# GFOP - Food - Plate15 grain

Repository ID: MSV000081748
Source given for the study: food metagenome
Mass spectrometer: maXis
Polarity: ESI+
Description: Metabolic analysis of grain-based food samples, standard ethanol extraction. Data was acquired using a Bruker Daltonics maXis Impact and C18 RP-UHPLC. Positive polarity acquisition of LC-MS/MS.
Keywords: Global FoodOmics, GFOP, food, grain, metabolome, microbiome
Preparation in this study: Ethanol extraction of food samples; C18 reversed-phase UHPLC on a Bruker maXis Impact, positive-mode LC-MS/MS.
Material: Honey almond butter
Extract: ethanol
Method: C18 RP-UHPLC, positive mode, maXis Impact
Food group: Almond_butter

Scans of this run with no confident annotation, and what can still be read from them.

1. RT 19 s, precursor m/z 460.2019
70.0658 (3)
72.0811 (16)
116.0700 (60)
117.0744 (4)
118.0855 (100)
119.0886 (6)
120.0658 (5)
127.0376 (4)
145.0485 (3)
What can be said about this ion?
By mass alone: 118.0855 C5H12NO2+, 116.0700 C5H10NO2+, 72.0811 C4H10N+. Candidate ion formulas, none certain: C17H34NO13+ (score 0.63, explains 80%). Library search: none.

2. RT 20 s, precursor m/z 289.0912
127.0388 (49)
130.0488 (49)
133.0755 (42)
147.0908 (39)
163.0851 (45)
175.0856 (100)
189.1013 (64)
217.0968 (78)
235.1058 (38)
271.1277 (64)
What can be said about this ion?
The ion is C12H17O8+. A better scan would help confirm this. Much of the strong signal is not assigned to this ion.

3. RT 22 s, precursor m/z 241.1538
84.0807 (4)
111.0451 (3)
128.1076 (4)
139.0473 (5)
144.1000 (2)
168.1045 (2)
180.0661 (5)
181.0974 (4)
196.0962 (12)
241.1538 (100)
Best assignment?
The ion is C12H21N2O3+. A better scan would help confirm this.

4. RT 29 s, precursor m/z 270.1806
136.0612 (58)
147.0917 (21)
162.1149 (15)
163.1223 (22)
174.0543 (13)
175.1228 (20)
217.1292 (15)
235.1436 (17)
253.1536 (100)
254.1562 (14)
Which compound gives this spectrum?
Precursor loses NH3 to 253.1536, H2O + NH3 to 235.1436. Formula: undetermined. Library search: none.

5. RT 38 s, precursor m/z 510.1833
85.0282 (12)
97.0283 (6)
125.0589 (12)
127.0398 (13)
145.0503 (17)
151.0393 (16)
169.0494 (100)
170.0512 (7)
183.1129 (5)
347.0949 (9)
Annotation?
Tentatively COc1cc(C(=O)OC2OC(CO)C(O)C(O)C2O)ccc1OC1OC(CO)C(O)C(O)C1O or a related isomer (C20H28O14, [M+NH4]+). Estimated probability 0.51.
Assigned peaks: 347.0949 = C14H19O10+ loss of C6H13NO4; 169.0494 = C8H9O4+; 151.0393 = C8H7O3+; 145.0503 = C6H9O4+; 127.0398 = C6H7O3+; 125.0589 = C7H9O2+; 97.0283 = C5H5O2+; 85.0282 = C4H5O2+

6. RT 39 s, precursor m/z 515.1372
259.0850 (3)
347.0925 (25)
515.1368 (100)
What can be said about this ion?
Ion C20H28NaO14+, likely [M+Na]+ of C20H28O14; structure open. A better scan would help confirm this. Estimated probability 0.91.
Assigned peaks: 515.1368 = C20H28NaO14+ precursor; 347.0925 = C12H20NaO10+ loss of C8H8O4

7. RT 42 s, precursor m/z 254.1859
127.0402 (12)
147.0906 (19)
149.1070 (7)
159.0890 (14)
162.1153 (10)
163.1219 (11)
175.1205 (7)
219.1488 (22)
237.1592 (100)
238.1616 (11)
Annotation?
Ion formula probably C13H24N3O2+. Estimated probability 0.64.
Assigned peaks: 237.1592 = C13H21N2O2+ loss of NH3; 219.1488 = C13H19N2O+ loss of H2O + NH3; 163.1219 = C10H15N2+ loss of C3H9NO2; 149.1070 = C9H13N2+ loss of C4H11NO2

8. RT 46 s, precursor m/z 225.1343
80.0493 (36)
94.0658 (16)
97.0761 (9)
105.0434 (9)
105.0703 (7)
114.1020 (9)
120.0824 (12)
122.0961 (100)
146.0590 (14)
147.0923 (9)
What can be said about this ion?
Ion C10H17N4O2+, likely [M+H]+ of C10H16N4O2; structure open. Estimated probability 0.83.
Assigned peaks: 147.0923 = C9H11N2+ loss of CH6N2O2; 146.0590 = C9H8NO+ loss of CH9N3O; 122.0961 = C8H12N+ loss of C2H5N3O2; 114.1020 = C5H12N3+ loss of C5H5NO2; 105.0703 = C8H9+ loss of C2H8N4O2; 105.0434 = C6H5N2+ loss of C4H12N2O2; 97.0761 = C5H9N2+ loss of C5H8N2O2; 94.0658 = C6H8N+ loss of C4H9N3O2; 80.0493 = C5H6N+ loss of C5H11N3O2

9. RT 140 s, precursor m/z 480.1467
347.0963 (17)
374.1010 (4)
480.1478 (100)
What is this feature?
[M+Na]+ of C20H27NO11; probably amygdalin, N#CC(OC1OC(COC2OC(CO)C(O)C(O)C2O)C(O)C(O)C1O)c1ccccc1 or a near isomer. A better scan would help confirm this. Estimated probability 0.83.
Candidates for C20H27NO11 [M+Na]+, with the chance of each: 0.11 amygdalin, N#CC(OC1OC(COC2OC(CO)C(O)C(O)C2O)C(O)C(O)C1O)c1ccccc1; 0.89 none of these

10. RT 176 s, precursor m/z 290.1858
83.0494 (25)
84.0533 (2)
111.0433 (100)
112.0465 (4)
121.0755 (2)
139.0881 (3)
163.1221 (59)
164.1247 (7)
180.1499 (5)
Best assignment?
Candidate ion formulas, none certain: C16H24N3O2+ (score 0.87, explains 74%). The first would be C16H23N3O2 as [M+H]+. Under C16H24N3O2+: peaks explained: 180.1499 C10H18N3+, 163.1221 C10H15N2+, 111.0433 C6H7O2+, 83.0494 C5H7O+. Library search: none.

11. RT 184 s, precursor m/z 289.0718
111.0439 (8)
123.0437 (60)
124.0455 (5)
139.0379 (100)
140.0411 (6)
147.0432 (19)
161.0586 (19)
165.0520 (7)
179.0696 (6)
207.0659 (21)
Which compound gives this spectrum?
Ion C15H13O6+, likely [M+H]+ of C15H12O6; structure open. Likely class: Flavonoids. Estimated probability 0.79.
Assigned peaks: 207.0659 = C11H11O4+ loss of C4H2O2; 161.0586 = C10H9O2+ loss of C5H4O4; 147.0432 = C9H7O2+ loss of C6H6O4; 139.0379 = C7H7O3+ loss of C8H6O3; 123.0437 = C7H7O2+ loss of C8H6O4; 111.0439 = C6H7O2+ loss of C9H6O4
Candidates, with the chance of each: 0.18 O=C1C=CC(C2Oc3cc(O)cc(O)c3CC2O)=CC1=O as [M+H]+; 0.05 Epigallocatechin, Oc1cc(O)c2c(c1)OC(c1cc(O)c(O)c(O)c1)C(O)C2 as [M+H-H2O]+; 0.03 Oc1ccc2c(c1)OC1c3c(O)cc(O)cc3OC2C1O as [M+H]+; 0.74 none of these

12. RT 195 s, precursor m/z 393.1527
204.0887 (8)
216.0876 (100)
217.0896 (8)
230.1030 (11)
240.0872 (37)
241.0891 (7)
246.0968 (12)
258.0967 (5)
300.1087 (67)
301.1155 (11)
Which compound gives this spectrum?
Tentatively COC(=O)NC(C(=O)OC)C(O)Cc1c(C)nc2n(C)c3nc[nH]c3c(=O)n12 (C16H20N6O6, [M+H]+). Estimated probability 0.66.
Assigned peaks: 300.1087 = C14H14N5O3+ loss of C2H7NO3
Candidates for C16H20N6O6 [M+H]+, with the chance of each: 0.66 COC(=O)NC(C(=O)OC)C(O)Cc1c(C)nc2n(C)c3nc[nH]c3c(=O)n12; 0.03 COC(=O)NC(CC(O)c1c(C)nc2n(C)c3nc[nH]c3c(=O)n12)C(=O)OC (in silico); 0.31 none of these

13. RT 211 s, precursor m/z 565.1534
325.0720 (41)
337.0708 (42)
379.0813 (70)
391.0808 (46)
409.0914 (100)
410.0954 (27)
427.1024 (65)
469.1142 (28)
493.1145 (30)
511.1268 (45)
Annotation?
The ion is C26H29O14+. Estimated probability 1.00.
Assigned peaks: 493.1145 = C26H21O10+ loss of H8O4; 469.1142 = C24H21O10+ loss of C2H8O4; 427.1024 = C22H19O9+ loss of C4H10O5; 337.0708 = C19H13O6+; 325.0720 = C18H13O6+

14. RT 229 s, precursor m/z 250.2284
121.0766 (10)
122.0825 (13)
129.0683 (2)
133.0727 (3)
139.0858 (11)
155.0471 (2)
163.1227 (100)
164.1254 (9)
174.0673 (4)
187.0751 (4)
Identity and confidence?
Candidate ion formulas, none certain: C15H28N3+ (score 0.33, explains 51%). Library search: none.

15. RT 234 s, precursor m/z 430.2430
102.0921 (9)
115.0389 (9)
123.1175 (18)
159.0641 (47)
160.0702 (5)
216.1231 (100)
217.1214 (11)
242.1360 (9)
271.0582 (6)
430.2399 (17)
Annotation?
[M+H]+ of C21H35NO8, probably COC(=O)CCC(=O)OCCN1C(C)(C)CC(OC(=O)CCC(=O)OC)CC1(C)C. Estimated probability 0.78.
Assigned peaks: 430.2399 = C21H36NO8+ precursor; 242.1360 = C12H20NO4+ loss of C9H16O4; 217.1214 = C14H17O2+; 216.1231 = C10H18NO4+; 159.0641 = C7H11O4+ from *CCOC(=O)CCC(=O)OC; 123.1175 = C9H15+; 115.0389 = C5H7O3+ from *C(=O)CCC(=O)OC; 102.0921 = C5H12NO+
Candidates for C21H35NO8 [M+H]+, with the chance of each: 0.78 COC(=O)CCC(=O)OCCN1C(C)(C)CC(OC(=O)CCC(=O)OC)CC1(C)C; 0.22 none of these

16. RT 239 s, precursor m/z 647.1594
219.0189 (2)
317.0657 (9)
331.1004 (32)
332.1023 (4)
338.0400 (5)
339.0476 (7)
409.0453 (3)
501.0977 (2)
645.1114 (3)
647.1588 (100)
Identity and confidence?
Ion C28H32NaO16+, likely [M+Na]+ of C28H32O16; structure open. Estimated probability 0.99.
Assigned peaks: 647.1588 = C28H32NaO16+ precursor; 501.0977 = C22H22NaO12+ loss of C6H10O4; 317.0657 = C16H13O7+
Candidates for C28H32O16 [M+Na]+, with the chance of each: 0.06 Isorhamnetin 3-O-neohesperidoside, COc1cc(-c2oc3cc(O)cc(O)c3c(=O)c2OC2OC(CO)C(O)C(O)C2OC2OC(C)C(O)C(O)C2O)ccc1O; 0.04 7-O-Methylrutin, COc1cc(O)c2c(=O)c(OC3OC(COC4OC(C)C(O)C(O)C4O)C(O)C(O)C3O)c(-c3ccc(O)c(O)c3)oc2c1; 0.90 none of these

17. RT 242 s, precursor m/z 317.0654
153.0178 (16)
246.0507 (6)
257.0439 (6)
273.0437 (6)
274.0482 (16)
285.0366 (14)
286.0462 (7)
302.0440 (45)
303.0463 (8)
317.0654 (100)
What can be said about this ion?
The ion is C16H13O7+. Estimated probability 1.00.
Assigned peaks: 317.0654 = C16H13O7+ precursor; 285.0366 = C15H9O6+ loss of CH4O; 257.0439 = C14H9O5+ loss of C2H4O2; 153.0178 = C7H5O4+ loss of C9H8O3

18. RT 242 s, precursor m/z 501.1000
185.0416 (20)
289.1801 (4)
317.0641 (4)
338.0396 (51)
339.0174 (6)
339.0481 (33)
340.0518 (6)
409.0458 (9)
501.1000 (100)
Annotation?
[M+Na]+ of C22H22O12; probably Isorhamnetin-3-O-glucoside, COc1cc(-c2oc3cc(O)cc(O)c3c(=O)c2OC2OC(CO)C(O)C(O)C2O)ccc1O or a near isomer. Likely class: Flavonoids. Estimated probability 0.89.
Assigned peaks: 501.1000 = C22H22NaO12+ precursor; 185.0416 = C6H10NaO5+
Candidates for C22H22O12 [M+Na]+, with the chance of each: 0.22 Rhamnetin 3-galactoside, COc1cc(O)c2c(=O)c(OC3OC(CO)C(O)C(O)C3O)c(-c3ccc(O)c(O)c3)oc2c1; 0.20 Isorhamnetin-3-O-glucoside, COc1cc(-c2oc3cc(O)cc(O)c3c(=O)c2OC2OC(CO)C(O)C(O)C2O)ccc1O; 0.58 none of these

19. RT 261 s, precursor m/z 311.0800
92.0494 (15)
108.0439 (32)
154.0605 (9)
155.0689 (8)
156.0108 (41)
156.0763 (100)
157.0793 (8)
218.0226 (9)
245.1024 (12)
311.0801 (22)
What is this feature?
[M+H]+ of C12H14N4O4S, probably Sulfadimethoxine, COc1cc(NS(=O)(=O)c2ccc(N)cc2)nc(OC)n1. Estimated probability 0.79.
Assigned peaks: 311.0801 = C12H15N4O4S+ precursor; 245.1024 = C12H13N4O2+ loss of H2O2S; 218.0226 = C6H8N3O4S+ from *S(=O)(=O)Nc1cc(OC)nc(OC)n1; 156.0763 = C6H10N3O2+ from *Nc1cc(OC)nc(OC)n1; 156.0108 = C6H6NO2S+ from *S(=O)(=O)c1ccc(N)cc1; 155.0689 = C8H11O3+ loss of C4H4N4OS; 154.0605 = C6H8N3O2+ from *Nc1cc(OC)nc(OC)n1; 108.0439 = C6H6NO+; 92.0494 = C6H6N+ from *c1ccc(N)cc1
Candidates for C12H14N4O4S [M+H]+, with the chance of each: 0.79 Sulfadimethoxine, COc1cc(NS(=O)(=O)c2ccc(N)cc2)nc(OC)n1; 0.09 sulphamoprine, COc1cc(OC)nc(NS(=O)(=O)c2ccc(N)cc2)n1; 0.05 Sulfadoxine, COc1ncnc(NS(=O)(=O)c2ccc(N)cc2)c1OC; 0.07 none of these

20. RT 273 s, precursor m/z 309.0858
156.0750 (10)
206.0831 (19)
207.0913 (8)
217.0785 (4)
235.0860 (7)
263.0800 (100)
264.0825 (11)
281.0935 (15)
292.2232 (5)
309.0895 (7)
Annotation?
[M+H]+ of C17H12N2O4, probably Flazin, O=C(O)c1cc2c([nH]c3ccccc32)c(-c2ccc(CO)o2)n1. Estimated probability 0.80.
Assigned peaks: 309.0895 = C17H13N2O4+ precursor; 281.0935 = C16H13N2O3+ loss of CO; 263.0800 = C16H11N2O2+ loss of CH2O2; 235.0860 = C15H11N2O+ loss of C2H2O3; 207.0913 = C14H11N2+ loss of C3H2O4
Candidates for C17H12N2O4 [M+H]+, with the chance of each: 0.80 Flazin, O=C(O)c1cc2c([nH]c3ccccc32)c(-c2ccc(CO)o2)n1; 0.20 none of these

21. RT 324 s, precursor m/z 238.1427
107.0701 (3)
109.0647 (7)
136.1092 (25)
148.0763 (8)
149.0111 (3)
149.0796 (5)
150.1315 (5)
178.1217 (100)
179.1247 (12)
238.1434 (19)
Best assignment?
Ion C13H20NO3+, likely [M+H]+ of C13H19NO3; structure open. A better scan would help confirm this. Estimated probability 0.82.
Assigned peaks: 238.1434 = C13H20NO3+ precursor; 178.1217 = C11H16NO+ loss of C2H4O2; 148.0763 = C9H10NO+ loss of C4H10O2; 109.0647 = C7H9O+ loss of C6H11NO2

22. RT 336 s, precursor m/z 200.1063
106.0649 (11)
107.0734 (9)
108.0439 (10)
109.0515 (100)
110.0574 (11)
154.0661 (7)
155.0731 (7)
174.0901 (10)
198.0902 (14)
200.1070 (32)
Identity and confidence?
Ion C13H14NO+, likely [M+H]+ of C13H13NO; structure open. Estimated probability 0.98.
Assigned peaks: 200.1070 = C13H14NO+ precursor; 174.0901 = C11H12NO+ loss of C2H2; 108.0439 = C6H6NO+ loss of C7H8; 106.0649 = C7H8N+ loss of C6H6O
Candidates for C13H13NO [M+H]+, with the chance of each: 0.21 4-(2-methylanilino)phenol, Cc1ccccc1Nc1ccc(O)cc1; 0.79 none of these

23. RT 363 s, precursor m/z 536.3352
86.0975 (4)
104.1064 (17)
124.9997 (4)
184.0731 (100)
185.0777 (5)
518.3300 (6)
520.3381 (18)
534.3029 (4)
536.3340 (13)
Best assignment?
Tentatively the lipid LPC 18:2;O (C26H50NO8P, [M+H]+). Estimated probability 0.92.
Assigned peaks: 536.3340 = C26H51NO8P+ precursor; 184.0731 = C5H15NO4P+; 104.1064 = C5H14NO+

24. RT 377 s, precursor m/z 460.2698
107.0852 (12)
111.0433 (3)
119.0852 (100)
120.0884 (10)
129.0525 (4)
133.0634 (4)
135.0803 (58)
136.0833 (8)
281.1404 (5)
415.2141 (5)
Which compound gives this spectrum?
By mass alone: 119.0852 C9H11+, 107.0852 C8H11+. Formula: undetermined. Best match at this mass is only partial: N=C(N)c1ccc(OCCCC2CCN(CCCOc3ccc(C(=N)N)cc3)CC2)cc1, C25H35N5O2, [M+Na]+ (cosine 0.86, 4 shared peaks).

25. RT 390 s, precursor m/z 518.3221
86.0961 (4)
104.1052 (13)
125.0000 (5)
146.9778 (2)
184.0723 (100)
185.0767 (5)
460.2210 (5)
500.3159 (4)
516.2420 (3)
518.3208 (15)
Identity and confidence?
Ion C26H49NO7P+, likely [M+H]+ of C26H48NO7P; structure open. Estimated probability 0.88.
Assigned peaks: 518.3208 = C26H49NO7P+ precursor; 184.0723 = C5H15NO4P+; 125.0000 = C2H6O4P+

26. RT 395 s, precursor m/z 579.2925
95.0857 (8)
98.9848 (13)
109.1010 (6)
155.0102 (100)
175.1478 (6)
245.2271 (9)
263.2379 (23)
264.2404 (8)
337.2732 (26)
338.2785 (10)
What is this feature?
Ion formula probably C27H48O11P+. Estimated probability 0.80.
Assigned peaks: 337.2732 = C21H37O3+; 263.2379 = C18H31O+; 245.2271 = C18H29+; 175.1478 = C13H19+; 155.0102 = C3H8O5P+; 109.1010 = C8H13+; 98.9848 = H4O4P+; 95.0857 = C7H11+

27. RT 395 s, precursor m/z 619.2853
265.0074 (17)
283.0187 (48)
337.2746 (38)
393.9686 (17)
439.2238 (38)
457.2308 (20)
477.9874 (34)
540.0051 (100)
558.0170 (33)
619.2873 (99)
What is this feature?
The ion is C27H49NaO12P+.

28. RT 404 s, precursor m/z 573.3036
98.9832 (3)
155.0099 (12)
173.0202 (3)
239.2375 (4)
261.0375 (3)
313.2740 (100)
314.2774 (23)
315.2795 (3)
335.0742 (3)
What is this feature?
Probably LPI 16:0, C25H49O12P, as [M+H]+. Estimated probability 0.90.
Assigned peaks: 313.2740 = C19H37O3+; 155.0099 = C3H8O5P+

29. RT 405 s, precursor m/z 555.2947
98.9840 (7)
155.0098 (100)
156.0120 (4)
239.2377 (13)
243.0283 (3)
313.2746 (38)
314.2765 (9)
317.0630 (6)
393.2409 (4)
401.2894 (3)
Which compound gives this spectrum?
Probably LPI 16:0, C25H49O12P, as [M+H-H2O]+. Estimated probability 0.73.
Assigned peaks: 393.2409 = C19H38O6P+ loss of C6H10O5; 317.0630 = C9H18O10P+; 313.2746 = C19H37O3+; 239.2377 = C16H31O+; 155.0098 = C3H8O5P+; 98.9840 = H4O4P+

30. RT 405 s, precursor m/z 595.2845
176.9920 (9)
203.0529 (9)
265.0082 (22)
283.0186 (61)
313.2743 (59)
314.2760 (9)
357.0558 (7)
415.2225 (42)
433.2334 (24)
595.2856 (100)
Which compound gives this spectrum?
Probably LPI 16:0, C25H49O12P, as [M+Na]+. Estimated probability 0.83.
Assigned peaks: 595.2856 = C25H49NaO12P+ precursor; 415.2225 = C19H37NaO6P+ loss of C6H12O6; 313.2743 = C19H37O3+; 176.9920 = C3H7NaO5P+
